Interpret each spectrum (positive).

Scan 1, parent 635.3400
84.044 (26) 84.081 (128) [C5H10N+]
86.097 (63) [C5H12N+] 129.102 (891) [C6H13N2O+]
130.050 (37) 130.106 (28)
139.086 (30) 195.112 (23)
222.124 (156) [C11H16N3O2+] 223.108 (42) [C11H15N2O3+]
240.134 (499) [C11H18N3O3+] 241.138 (27)
258.145 (140) [C11H20N3O4+] 371.229 (999) [C17H31N4O5+]
372.232 (94)
Result: Best ion formula, uncertain: C30H47N6O9+. RT = 93 s

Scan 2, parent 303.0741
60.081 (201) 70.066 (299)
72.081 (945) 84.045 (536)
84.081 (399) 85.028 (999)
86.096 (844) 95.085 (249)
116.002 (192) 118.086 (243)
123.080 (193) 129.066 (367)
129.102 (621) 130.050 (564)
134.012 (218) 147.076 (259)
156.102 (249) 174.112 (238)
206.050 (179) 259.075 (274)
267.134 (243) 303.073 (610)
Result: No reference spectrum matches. Formula candidates: C12H16ClN2O5+, score 0.15. Fragments with one fitting formula: 156.102 C8H14NO2+, 147.076 C5H11N2O3+, 130.050 C5H8NO3+, 129.102 C6H13N2O+, 129.066 C5H9N2O2+, 118.086 C5H12NO2+, 95.085 C7H11+, 86.096 C5H12N+, 85.028 C4H5O2+, 84.081 C5H10N+, 84.045 C4H6NO+, 72.081 C4H10N+, 70.066 C4H8N+, 60.081 C3H10N+. Commonly read as 86.096 (leucine or isoleucine immonium), 85.028 (the acylcarnitine marker), 84.081 (lysine or pipecolate immonium), though other structures fit. RT = 94 s

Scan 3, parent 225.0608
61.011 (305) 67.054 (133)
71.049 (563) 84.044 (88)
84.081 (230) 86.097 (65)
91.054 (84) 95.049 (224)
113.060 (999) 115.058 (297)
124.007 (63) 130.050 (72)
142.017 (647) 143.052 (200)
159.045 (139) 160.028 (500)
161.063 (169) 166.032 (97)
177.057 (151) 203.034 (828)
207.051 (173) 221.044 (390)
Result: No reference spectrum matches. Formula: undetermined. Precursor loses H2O to 207.051, CH4S to 177.057. Fragments with one fitting formula: 130.050 C5H8NO3+, 84.044 C4H6NO+. RT = 95 s

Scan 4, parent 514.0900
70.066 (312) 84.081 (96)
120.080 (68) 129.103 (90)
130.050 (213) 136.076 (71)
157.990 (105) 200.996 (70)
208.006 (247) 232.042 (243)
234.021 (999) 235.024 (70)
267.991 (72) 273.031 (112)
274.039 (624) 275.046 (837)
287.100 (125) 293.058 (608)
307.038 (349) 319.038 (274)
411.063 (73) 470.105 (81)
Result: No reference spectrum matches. Formula: undetermined. Fragments with one fitting formula: 136.076 C8H10NO+, 130.050 C5H8NO3+, 129.103 C6H13N2O+, 120.080 C8H10N+, 84.081 C5H10N+, 70.066 C4H8N+. Commonly read as 70.066 (proline immonium), though other structures fit. RT = 97 s

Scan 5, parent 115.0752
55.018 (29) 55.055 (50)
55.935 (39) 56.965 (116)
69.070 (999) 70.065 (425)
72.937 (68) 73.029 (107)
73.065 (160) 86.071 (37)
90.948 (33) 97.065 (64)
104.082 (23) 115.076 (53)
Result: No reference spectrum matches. Formula: undetermined. Precursor loses C2H2O to 73.065, C3H6 to 73.029, CH2O2 to 69.070. Fragments with one fitting formula: 97.065 C6H9O+, 73.065 C4H9O+, 73.029 C3H5O2+, 70.065 C4H8N+, 69.070 C5H9+, 55.055 C4H7+. Commonly read as 70.065 (proline immonium), though other structures fit. RT = 98 s

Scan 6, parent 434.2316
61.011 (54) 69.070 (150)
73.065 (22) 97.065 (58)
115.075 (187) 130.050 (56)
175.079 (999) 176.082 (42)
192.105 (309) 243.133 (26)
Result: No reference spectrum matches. Formula candidates: C19H36N3O6S+, score 0.64. The first would be C19H35N3O6S as [M+H]+. Assuming C19H36N3O6S+: peaks explained: 192.105 C8H18NO2S+, 175.079 C8H15O2S+, 130.050 C5H8NO3+, 115.075 C6H11O2+, 97.065 C6H9O+, 69.070 C5H9+, 61.011 C2H5S+. RT = 100 s

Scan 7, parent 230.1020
70.065 (176) [C4H8N+ loss of C6H8O5] 72.081 (118) [C4H10N+ loss of C6H6O5]
76.040 (74) [C2H6NO2+ loss of C8H10O3] 81.070 (252) [C6H9+ loss of C4H7NO5]
84.081 (92) [C5H10N+ loss of C5H6O5] 85.065 (69) [C5H9O+ loss of C5H7NO4]
86.096 (194) [C5H12N+ loss of C5H4O5] 93.070 (78) [C7H9+ loss of C3H7NO5]
109.065 (335) [C7H9O+ loss of C3H7NO4] 110.071 (116)
127.075 (165) [C7H11O2+ loss of C3H5NO3] 130.065 (121) [C9H8N+ loss of CH8O5]
137.060 (999) [C8H9O2+ loss of C2H7NO3] 138.091 (62) [C8H12NO+ loss of C2H4O4]
146.060 (66) [C9H8NO+ loss of CH8O4] 158.096 (599)
166.087 (102) [C9H12NO2+ loss of CH2O2 + H2O] 168.081 (88)
184.097 (75) [C9H14NO3+ loss of CH2O2] 188.070 (186)
212.038 (62) 214.086 (153)
Result: Tentatively the lipid FA 8:2;O2 amide of glycine (C10H15NO5, [M+H]+). RT = 101 s

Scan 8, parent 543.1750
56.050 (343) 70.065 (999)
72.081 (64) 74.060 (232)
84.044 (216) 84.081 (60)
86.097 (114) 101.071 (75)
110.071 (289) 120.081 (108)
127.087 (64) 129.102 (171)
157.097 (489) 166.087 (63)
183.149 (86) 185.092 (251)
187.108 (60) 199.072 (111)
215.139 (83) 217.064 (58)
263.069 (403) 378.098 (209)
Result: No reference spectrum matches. Formula: undetermined. Fragments with one fitting formula: 166.087 C9H12NO2+, 157.097 C7H13N2O2+, 129.102 C6H13N2O+, 127.087 C6H11N2O+, 120.081 C8H10N+, 110.071 C5H8N3+, 101.071 C4H9N2O+, 86.097 C5H12N+, 84.081 C5H10N+, 84.044 C4H6NO+, 74.060 C3H8NO+, 72.081 C4H10N+, 70.065 C4H8N+, 56.050 C3H6N+. Commonly read as 110.071 (histidine immonium), 84.044 (glutamate or glutamine fragment), 70.065 (proline immonium), though other structures fit. RT = 104 s

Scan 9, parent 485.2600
69.070 (62) [C5H9+] 70.065 (171) [C4H8N+]
72.081 (24) 83.060 (35)
84.044 (151) [C4H6NO+] 86.097 (21)
97.065 (71) [C6H9O+] 101.071 (54) [C4H9N2O+]
114.091 (127) [C6H12NO+] 129.066 (226) [C5H9N2O2+]
130.050 (999) [C5H8NO3+] 131.053 (33)
147.076 (192) [C5H11N2O3+] 187.108 (104) [C8H15N2O3+]
215.139 (104) [C10H19N2O3+] 225.123 (56) [C11H17N2O3+]
226.108 (136) [C11H16NO4+] 243.134 (332) [C11H19N2O4+]
244.137 (23) 265.116 (23)
274.139 (31)
Result: Best ion formula, uncertain: C22H37N4O8+. Likely class: Carboxylic acids and derivatives. RT = 104 s

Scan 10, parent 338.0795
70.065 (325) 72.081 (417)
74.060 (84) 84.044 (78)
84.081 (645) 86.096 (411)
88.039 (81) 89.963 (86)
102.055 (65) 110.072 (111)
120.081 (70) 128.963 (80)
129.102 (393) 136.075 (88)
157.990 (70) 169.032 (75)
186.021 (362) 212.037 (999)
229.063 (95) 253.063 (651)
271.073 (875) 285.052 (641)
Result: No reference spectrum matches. Formula: undetermined. Fragments with one fitting formula: 136.075 C8H10NO+, 129.102 C6H13N2O+, 120.081 C8H10N+, 110.072 C5H8N3+, 102.055 C4H8NO2+, 88.039 C3H6NO2+, 86.096 C5H12N+, 84.081 C5H10N+, 84.044 C4H6NO+, 74.060 C3H8NO+, 72.081 C4H10N+, 70.065 C4H8N+. Commonly read as 86.096 (leucine or isoleucine immonium), 84.081 (lysine or pipecolate immonium), 70.065 (proline immonium), though other structures fit. RT = 106 s

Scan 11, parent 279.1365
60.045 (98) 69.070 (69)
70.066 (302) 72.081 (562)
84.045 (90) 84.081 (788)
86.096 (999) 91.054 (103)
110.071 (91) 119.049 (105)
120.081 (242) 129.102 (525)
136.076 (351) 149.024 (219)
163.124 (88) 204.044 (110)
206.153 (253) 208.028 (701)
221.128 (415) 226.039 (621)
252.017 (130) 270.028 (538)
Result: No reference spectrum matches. Formula: undetermined. Fragments with one fitting formula: 129.102 C6H13N2O+, 120.081 C8H10N+, 110.071 C5H8N3+, 91.054 C7H7+, 86.096 C5H12N+, 84.081 C5H10N+, 84.045 C4H6NO+, 72.081 C4H10N+, 70.066 C4H8N+, 69.070 C5H9+, 60.045 C2H6NO+. Commonly read as 120.081 (phenylalanine immonium), 86.096 (leucine or isoleucine immonium), 84.081 (lysine or pipecolate immonium), though other structures fit. RT = 108 s

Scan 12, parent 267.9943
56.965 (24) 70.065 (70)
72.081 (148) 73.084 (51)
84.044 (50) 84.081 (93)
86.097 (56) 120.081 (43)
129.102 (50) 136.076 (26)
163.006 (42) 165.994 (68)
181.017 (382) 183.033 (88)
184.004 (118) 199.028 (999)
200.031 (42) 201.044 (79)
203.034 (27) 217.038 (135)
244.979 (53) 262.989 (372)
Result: Reads as metal adduct ion. RT = 108 s

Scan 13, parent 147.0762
56.965 (226) 72.081 (131) [C4H10N+ loss of CHNO3]
84.044 (999) [C4H6NO+ loss of CH5NO2] 84.081 (66)
85.029 (25) 85.048 (20)
88.953 (52) 97.008 (31)
101.071 (66) [C4H9N2O+ loss of CH2O2] 102.055 (41) [C4H8NO2+ loss of CH3NO]
112.112 (36) 122.019 (26)
123.964 (43) 124.015 (134)
130.050 (867) [C5H8NO3+ loss of NH3] 130.086 (28)
131.053 (25) 147.076 (45) [C5H11N2O3+ precursor]
Result: [M+H]+ of C5H10N2O3, probably Glutamine, NC(=O)CCC(N)C(=O)O. RT = 109 s.
Ranked candidates for C5H10N2O3 [M+H]+: Glutamine, NC(=O)CCC(N)C(=O)O, p=0.88 | none of these, p=0.12

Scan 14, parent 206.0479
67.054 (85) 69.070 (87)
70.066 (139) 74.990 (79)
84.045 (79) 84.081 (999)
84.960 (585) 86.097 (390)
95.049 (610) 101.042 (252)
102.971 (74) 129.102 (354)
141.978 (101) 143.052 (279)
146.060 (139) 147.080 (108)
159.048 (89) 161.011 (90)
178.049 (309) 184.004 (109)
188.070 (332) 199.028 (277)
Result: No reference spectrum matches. Formula: undetermined. Fragments with one fitting formula: 95.049 C6H7O+, 86.097 C5H12N+, 84.081 C5H10N+, 84.045 C4H6NO+, 70.066 C4H8N+, 69.070 C5H9+, 67.054 C5H7+. Commonly read as 86.097 (leucine or isoleucine immonium), 84.081 (lysine or pipecolate immonium), though other structures fit. RT = 110 s

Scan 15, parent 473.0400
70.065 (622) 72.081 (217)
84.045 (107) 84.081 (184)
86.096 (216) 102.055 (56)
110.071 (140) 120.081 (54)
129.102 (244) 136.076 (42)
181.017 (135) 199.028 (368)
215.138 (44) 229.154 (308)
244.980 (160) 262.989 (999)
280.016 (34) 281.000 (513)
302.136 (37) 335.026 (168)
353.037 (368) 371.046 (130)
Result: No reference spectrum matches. Formula: undetermined. Fragments with one fitting formula: 129.102 C6H13N2O+, 120.081 C8H10N+, 110.071 C5H8N3+, 102.055 C4H8NO2+, 86.096 C5H12N+, 84.081 C5H10N+, 84.045 C4H6NO+, 72.081 C4H10N+, 70.065 C4H8N+. Commonly read as 86.096 (leucine or isoleucine immonium), 84.081 (lysine or pipecolate immonium), 70.065 (proline immonium), though other structures fit. RT = 112 s

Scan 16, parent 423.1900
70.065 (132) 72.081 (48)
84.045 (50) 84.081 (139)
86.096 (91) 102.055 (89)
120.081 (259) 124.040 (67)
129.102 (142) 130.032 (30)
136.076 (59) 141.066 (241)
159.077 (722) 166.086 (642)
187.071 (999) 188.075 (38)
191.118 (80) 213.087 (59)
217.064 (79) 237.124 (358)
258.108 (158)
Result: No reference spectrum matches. Formula candidates: C24H27N2O5+, score 0.20. Fragments with one fitting formula: 159.077 C6H11N2O3+, 141.066 C6H9N2O2+, 136.076 C8H10NO+, 129.102 C6H13N2O+, 124.040 C6H6NO2+, 120.081 C8H10N+, 102.055 C4H8NO2+, 86.096 C5H12N+, 84.081 C5H10N+, 84.045 C4H6NO+, 70.065 C4H8N+. Commonly read as 120.081 (phenylalanine immonium), though other structures fit. RT = 112 s

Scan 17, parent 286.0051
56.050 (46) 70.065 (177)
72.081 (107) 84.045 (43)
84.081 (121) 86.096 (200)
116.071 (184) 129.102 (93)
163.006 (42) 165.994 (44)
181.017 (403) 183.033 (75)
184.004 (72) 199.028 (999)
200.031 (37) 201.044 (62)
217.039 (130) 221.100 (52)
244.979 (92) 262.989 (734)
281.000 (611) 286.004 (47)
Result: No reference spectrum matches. Formula: undetermined. Fragments with one fitting formula: 84.081 C5H10N+, 72.081 C4H10N+, 70.065 C4H8N+. Commonly read as 70.065 (proline immonium), though other structures fit. RT = 113 s

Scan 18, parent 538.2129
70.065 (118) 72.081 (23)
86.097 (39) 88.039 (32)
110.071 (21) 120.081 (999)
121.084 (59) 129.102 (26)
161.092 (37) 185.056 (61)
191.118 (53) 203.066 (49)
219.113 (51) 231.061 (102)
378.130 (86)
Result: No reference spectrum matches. Formula: undetermined. Fragments with one fitting formula: 120.081 C8H10N+, 70.065 C4H8N+. Commonly read as 120.081 (phenylalanine immonium), though other structures fit. RT = 117 s

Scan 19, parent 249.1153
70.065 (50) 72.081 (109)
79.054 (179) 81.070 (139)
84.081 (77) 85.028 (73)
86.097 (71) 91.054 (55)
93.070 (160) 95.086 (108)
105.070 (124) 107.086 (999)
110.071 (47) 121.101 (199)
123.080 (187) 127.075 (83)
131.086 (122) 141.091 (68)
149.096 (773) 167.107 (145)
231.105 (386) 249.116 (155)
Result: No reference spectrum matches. Formula: undetermined. Precursor loses H2O to 231.105. Fragments with one fitting formula: 141.091 C8H13O2+, 131.086 C10H11+, 127.075 C7H11O2+, 121.101 C9H13+, 107.086 C8H11+, 105.070 C8H9+, 95.086 C7H11+, 93.070 C7H9+, 91.054 C7H7+, 85.028 C4H5O2+, 84.081 C5H10N+, 81.070 C6H9+, 79.054 C6H7+, 70.065 C4H8N+. RT = 118 s

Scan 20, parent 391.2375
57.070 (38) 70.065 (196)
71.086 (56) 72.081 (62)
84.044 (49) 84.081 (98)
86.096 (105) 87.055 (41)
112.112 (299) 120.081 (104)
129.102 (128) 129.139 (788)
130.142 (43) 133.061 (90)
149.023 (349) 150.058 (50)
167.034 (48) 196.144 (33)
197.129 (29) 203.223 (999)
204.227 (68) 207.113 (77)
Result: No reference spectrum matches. Formula candidates: C17H35N4O4S+, score 0.30. Fragments with one fitting formula: 129.139 C7H17N2+, 129.102 C6H13N2O+, 120.081 C8H10N+, 112.112 C7H14N+, 86.096 C5H12N+, 84.081 C5H10N+, 72.081 C4H10N+, 71.086 C5H11+, 70.065 C4H8N+. Commonly read as 70.065 (proline immonium), though other structures fit. RT = 119 s

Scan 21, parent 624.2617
120.081 (577) [C8H10N+] 127.050 (424) [C5H7N2O2+]
129.066 (407) [C5H9N2O2+] 131.082 (501) [C5H11N2O2+]
145.061 (440) [C5H9N2O3+] 153.066 (296) [C7H9N2O2+]
159.077 (597) [C6H11N2O3+] 166.086 (903) [C9H12NO2+]
170.092 (249) [C7H12N3O2+] 173.056 (243) [C6H9N2O4+]
181.061 (239) [C8H9N2O3+] 198.087 (999) [C8H12N3O3+]
199.072 (263) 216.098 (541) [C8H14N3O4+]
237.123 (318) [C12H17N2O3+] 244.093 (370) [C9H14N3O5+]
269.124 (268) 352.125 (243)
370.136 (449) [C14H20N5O7+] 388.147 (299) [C14H22N5O8+]
441.173 (344) [C17H25N6O8+ loss of C9H13NO3] 459.184 (258) [C17H27N6O9+ loss of C9H11NO2]
Result: Best ion formula, uncertain: C26H38N7O11+. RT = 121 s

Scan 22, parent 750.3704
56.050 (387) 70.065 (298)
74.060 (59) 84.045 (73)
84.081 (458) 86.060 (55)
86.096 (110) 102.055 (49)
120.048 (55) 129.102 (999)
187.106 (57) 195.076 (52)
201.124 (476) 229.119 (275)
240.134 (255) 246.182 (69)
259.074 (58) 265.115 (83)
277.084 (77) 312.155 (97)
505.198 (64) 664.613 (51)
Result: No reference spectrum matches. Formula: undetermined. Fragments with one fitting formula: 129.102 C6H13N2O+, 86.096 C5H12N+, 86.060 C4H8NO+, 84.081 C5H10N+, 84.045 C4H6NO+, 74.060 C3H8NO+, 70.065 C4H8N+, 56.050 C3H6N+. Commonly read as 84.081 (lysine or pipecolate immonium), 70.065 (proline immonium), though other structures fit. RT = 128 s

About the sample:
Sample origin: Homo sapiens
MS platform: Q Exactive
Preparation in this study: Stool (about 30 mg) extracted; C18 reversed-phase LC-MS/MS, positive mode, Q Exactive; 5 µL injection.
This injection: clinical group: inflammatory bowel disease; method: C18 reversed-phase, positive mode, Q Exactive; material: feces
Title: SEED - Hyperbaric
